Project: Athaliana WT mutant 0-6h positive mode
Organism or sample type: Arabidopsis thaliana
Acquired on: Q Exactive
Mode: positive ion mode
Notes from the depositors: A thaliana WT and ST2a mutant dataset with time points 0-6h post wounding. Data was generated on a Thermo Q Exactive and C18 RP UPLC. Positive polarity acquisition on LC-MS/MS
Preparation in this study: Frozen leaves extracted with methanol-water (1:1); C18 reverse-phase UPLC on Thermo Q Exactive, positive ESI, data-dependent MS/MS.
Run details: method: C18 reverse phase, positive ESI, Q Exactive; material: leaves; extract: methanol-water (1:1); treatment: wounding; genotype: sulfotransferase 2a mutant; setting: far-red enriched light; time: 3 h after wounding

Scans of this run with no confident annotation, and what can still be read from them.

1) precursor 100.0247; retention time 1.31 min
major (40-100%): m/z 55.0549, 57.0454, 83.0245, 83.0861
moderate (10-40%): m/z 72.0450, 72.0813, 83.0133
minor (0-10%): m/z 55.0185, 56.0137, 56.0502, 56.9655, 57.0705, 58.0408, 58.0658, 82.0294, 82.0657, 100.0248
Formula: undetermined. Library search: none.

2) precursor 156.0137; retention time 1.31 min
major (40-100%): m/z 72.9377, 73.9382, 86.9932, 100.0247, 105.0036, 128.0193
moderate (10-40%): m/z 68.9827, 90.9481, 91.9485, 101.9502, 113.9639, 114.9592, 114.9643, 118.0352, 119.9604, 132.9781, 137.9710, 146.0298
Reads as magnesium adduct ion (MgC4H6NO4+). A better scan would help confirm this.

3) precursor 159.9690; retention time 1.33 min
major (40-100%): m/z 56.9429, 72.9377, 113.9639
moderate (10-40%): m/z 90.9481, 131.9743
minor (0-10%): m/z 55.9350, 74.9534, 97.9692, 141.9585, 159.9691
Likely inorganic or metal-containing ion.
